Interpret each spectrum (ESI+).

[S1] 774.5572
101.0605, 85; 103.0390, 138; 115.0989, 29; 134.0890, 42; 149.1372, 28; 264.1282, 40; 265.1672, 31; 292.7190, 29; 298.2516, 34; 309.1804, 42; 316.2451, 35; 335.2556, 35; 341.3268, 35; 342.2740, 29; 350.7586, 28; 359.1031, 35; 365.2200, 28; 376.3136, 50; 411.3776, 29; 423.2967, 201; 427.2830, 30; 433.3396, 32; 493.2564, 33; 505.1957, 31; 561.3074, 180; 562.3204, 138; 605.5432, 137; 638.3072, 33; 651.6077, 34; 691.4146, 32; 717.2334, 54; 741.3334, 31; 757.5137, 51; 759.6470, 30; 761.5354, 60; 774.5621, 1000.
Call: Fragments with one fitting formula: 103.0390 C4H7O3+, 101.0605 C5H9O2+. Observed at 29.2 min.

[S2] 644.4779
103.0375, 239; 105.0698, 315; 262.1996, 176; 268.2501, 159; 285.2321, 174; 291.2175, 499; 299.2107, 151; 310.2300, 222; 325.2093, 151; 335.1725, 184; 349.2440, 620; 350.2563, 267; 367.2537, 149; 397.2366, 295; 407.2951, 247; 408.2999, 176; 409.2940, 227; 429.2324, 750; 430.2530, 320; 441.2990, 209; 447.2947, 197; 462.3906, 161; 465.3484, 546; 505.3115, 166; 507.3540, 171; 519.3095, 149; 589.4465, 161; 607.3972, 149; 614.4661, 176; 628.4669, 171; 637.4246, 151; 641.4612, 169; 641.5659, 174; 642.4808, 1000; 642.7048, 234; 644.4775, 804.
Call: Fragments with one fitting formula: 105.0698 C8H9+, 103.0375 C4H7O3+. Observed at 29.3 min.

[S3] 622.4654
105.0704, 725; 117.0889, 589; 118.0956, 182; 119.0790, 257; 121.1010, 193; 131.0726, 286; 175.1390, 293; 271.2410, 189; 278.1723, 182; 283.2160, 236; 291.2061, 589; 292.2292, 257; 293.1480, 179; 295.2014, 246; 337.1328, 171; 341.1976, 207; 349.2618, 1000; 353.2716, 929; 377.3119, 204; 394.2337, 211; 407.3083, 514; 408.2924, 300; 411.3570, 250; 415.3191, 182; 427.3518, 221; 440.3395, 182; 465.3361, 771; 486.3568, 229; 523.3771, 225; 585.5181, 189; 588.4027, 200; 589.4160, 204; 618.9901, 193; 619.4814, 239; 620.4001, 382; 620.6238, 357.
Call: Fragments with one fitting formula: 121.1010 C9H13+, 118.0956 C4H12N3O+, 105.0704 C8H9+. Observed at 29.3 min.

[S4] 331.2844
95.0821, 250; 96.0809, 32; 97.0913, 51; 105.0267, 55; 107.0122, 44; 109.1003, 105 (C8H13+); 111.1148, 115; 121.0926, 53; 123.1206, 113; 125.1513, 46; 130.0364, 32; 135.1134, 53; 137.1239, 30; 145.1075, 47; 257.2384, 43; 263.1325, 39; 264.2254, 54; 273.2740, 41; 285.2190, 47; 286.1246, 47; 293.2575, 32; 299.2663, 46; 301.1946, 22; 312.1089, 46; 312.2814, 58; 313.2730, 1000 (C19H37O3+ (H2O lost)); 314.0779, 44; 314.2747, 235; 314.8846, 23; 315.1425, 46; 315.2777, 81; 316.6580, 21; 326.2820, 21; 328.2276, 47; 329.2434, 94.
Call: A weak lead: MG 16:0, C19H38O4, [M+H]+. Estimated probability 0.51. Observed at 29.4 min.

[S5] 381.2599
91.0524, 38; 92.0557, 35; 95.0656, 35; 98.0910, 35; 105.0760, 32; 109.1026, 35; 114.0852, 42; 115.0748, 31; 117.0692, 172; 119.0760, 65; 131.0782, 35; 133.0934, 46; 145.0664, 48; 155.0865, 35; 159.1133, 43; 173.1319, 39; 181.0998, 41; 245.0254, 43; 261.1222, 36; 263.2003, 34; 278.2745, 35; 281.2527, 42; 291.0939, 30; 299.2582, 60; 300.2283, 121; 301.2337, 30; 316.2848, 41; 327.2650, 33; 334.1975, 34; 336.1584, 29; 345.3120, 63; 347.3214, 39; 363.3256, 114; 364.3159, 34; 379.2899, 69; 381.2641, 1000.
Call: Fragments with one fitting formula: 173.1319 C13H17+, 117.0692 C9H9+. Observed at 30.0 min.

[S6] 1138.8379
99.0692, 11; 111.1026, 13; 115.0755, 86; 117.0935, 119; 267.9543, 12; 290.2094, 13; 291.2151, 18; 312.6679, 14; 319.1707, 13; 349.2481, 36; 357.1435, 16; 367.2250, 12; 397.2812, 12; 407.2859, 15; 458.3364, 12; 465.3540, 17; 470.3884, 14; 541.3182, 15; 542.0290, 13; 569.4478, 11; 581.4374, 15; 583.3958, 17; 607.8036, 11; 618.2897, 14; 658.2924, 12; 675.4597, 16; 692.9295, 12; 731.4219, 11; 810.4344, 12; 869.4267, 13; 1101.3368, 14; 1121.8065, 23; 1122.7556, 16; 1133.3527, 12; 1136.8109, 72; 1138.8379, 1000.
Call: Mass differences fit NH3 to 1121.8065. Fragments with one fitting formula: 115.0755 C6H11O2+. Observed at 30.1 min.

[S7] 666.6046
95.0805, 9; 97.1000, 9; 101.0568, 8; 121.0948, 8; 283.2634, 391 (C18H35O2+); 284.2661, 72; 309.2777, 278 (C20H37O2+); 310.2814, 53; 311.2870, 29; 663.4659, 9; 664.4281, 14; 666.6016, 1000 (C41H80NO5+ (precursor)).
Call: C41H80NO5+; most likely C41H80NO5 as [M]+. No structure assigned. Estimated probability 0.88. Observed at 30.3 min.
Candidates for C41H80NO5 [M]+, with the chance of each: 0.20 CCCCCCCCC=CCCCCCCCC(=O)OCC[N+](C)(CCO)CCOC(=O)CCCCCCCCCCCCCCC (in silico); 0.80 something else

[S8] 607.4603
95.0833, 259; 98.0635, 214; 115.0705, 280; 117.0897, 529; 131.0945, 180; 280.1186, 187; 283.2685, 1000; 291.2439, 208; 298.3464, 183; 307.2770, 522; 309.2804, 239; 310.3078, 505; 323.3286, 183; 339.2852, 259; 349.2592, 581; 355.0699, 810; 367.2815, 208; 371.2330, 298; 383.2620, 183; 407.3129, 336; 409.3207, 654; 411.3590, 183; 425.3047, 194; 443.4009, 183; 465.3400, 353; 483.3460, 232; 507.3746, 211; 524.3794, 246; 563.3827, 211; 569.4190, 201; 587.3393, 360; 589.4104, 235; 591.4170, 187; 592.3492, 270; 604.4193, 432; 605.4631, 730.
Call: Likely siloxane background ion. A better scan would help confirm this. Estimated probability 0.93. Observed at 30.7 min.

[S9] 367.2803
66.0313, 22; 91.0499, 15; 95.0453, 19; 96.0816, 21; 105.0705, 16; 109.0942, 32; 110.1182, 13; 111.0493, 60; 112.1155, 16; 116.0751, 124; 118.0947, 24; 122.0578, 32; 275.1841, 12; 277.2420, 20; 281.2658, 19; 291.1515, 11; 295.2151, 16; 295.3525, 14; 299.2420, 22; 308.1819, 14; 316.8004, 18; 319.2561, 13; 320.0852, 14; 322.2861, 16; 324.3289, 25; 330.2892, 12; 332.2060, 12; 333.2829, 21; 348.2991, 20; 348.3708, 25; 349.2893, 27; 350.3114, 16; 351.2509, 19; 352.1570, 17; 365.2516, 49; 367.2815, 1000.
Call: Fragments with one fitting formula: 105.0705 C8H9+, 96.0816 C6H10N+. Observed at 30.8 min.

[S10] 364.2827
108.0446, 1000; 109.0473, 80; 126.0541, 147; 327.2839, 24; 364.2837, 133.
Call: Tentative formulas, best first: C17H38N3O5+ (score 0.29, explains 83%). Observed at 30.9 min.

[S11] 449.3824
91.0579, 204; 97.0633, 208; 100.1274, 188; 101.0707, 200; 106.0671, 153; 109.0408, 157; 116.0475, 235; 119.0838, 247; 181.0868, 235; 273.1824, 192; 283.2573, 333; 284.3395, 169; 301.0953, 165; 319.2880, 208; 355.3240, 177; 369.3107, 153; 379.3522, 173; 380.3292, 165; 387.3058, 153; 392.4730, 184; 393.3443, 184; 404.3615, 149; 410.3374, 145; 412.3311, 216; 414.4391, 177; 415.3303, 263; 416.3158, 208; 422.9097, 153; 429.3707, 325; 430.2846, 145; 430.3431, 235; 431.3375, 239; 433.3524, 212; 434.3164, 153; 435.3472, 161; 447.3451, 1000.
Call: Mass differences fit HF to 429.3707. Fragments with one fitting formula: 101.0707 C4H9N2O+. Observed at 31.2 min.

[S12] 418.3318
91.0495, 37; 95.0793, 73; 96.0880, 22; 100.0688, 25; 103.0529, 192 (C8H7+); 104.0544, 53; 105.0644, 30; 119.0825, 21; 120.0788, 1000; 121.0762, 151; 136.0814, 22; 166.0918, 36; 167.1085, 20; 273.0804, 23; 273.2039, 27; 277.2189, 70; 278.2161, 25; 279.2243, 32; 281.1974, 27; 295.2245, 267 (C18H31O3+); 296.2560, 44 (C18H34NO2+); 302.0982, 358; 303.1104, 58; 341.1869, 22; 344.1582, 29; 353.3462, 28; 362.3016, 84 (C23H40NO2+ (C3H4O lost)); 365.3098, 147; 366.3015, 50 (C22H40NO3+ (C4H4 lost)); 385.3205, 32; 399.3097, 57; 400.3244, 22; 402.1608, 25; 403.2809, 25; 404.3183, 292.
Call: Best ion formula, uncertain: C26H44NO3+. Estimated probability 0.55. Observed at 31.3 min.

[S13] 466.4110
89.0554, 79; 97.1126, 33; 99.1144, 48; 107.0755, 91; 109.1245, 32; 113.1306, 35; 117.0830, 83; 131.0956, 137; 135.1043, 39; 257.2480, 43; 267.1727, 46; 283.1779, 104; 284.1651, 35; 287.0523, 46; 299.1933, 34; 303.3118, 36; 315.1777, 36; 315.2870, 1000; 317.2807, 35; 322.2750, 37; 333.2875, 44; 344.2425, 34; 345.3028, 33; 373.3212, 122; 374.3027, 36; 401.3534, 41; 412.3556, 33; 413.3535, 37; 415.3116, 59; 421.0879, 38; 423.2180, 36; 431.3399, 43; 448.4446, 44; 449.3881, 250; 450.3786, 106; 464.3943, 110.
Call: No confident match or formula. Observed at 31.3 min.

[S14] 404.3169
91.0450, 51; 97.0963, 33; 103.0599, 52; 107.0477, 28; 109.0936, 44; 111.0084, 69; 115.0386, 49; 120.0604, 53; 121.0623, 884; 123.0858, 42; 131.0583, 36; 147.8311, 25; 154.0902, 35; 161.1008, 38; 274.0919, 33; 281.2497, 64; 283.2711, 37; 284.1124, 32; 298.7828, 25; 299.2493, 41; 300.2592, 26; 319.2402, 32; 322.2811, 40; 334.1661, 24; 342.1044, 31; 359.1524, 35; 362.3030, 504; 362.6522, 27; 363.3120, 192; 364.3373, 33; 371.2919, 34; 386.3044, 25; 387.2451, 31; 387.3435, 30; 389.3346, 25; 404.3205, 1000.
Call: Mass differences fit C2H2O to 362.3030. Fragments with one fitting formula: 115.0386 C5H7O3+, 111.0084 C5H3O3+. Observed at 31.3 min.

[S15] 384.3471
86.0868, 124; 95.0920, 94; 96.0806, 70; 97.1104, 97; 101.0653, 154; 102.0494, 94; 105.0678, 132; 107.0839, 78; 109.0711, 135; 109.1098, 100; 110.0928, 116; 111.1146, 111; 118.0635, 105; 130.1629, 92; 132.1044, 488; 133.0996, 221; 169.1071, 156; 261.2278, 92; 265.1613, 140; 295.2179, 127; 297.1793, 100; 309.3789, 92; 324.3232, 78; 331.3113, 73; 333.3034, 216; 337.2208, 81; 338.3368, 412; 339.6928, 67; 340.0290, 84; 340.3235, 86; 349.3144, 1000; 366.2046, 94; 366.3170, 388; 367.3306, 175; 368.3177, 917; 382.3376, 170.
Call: Mass differences fit CH2O2 to 338.3368. Fragments with one fitting formula: 96.0806 C6H10N+. Observed at 31.5 min.

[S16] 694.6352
107.0827, 10; 109.0897, 11; 123.1237, 9; 283.2598, 13; 284.2822, 10; 285.7115, 11; 309.2787, 414 (C20H37O2+); 310.2798, 105; 311.2919, 383 (C20H39O2+); 312.2982, 80; 313.3037, 23; 322.2522, 10; 357.3406, 10; 367.3421, 9; 461.2974, 17; 545.3452, 11; 575.3696, 12; 599.4051, 8; 675.4158, 18; 679.4998, 36; 687.9209, 8; 691.4959, 14; 691.9440, 11; 692.4946, 17; 692.9871, 9; 694.6334, 1000 (C43H84NO5+ (precursor)).
Call: Best ion formula, uncertain: C43H84NO5+. Estimated probability 0.59. Observed at 31.7 min.
Candidates for C43H84NO5 [M]+, with the chance of each: 0.48 CCCCCCCCC=CCCCCCCCC(=O)OCC[N+](C)(CCO)CCOC(=O)CCCCCCCCCCCCCCCCC; 0.52 something else

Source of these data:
Organism: Bacteria (unidentified marine isolate)
Instrument: micrOTOF-Q II
Preparation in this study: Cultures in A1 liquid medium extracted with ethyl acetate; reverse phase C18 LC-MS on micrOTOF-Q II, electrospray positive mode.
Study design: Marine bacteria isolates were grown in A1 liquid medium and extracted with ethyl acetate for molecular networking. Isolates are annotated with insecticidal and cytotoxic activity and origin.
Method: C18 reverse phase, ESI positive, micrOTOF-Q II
Extract: ethyl acetate
Material: bacterial culture extract
Insecticidal activity class: C
Medium: A1 liquid medium
Study: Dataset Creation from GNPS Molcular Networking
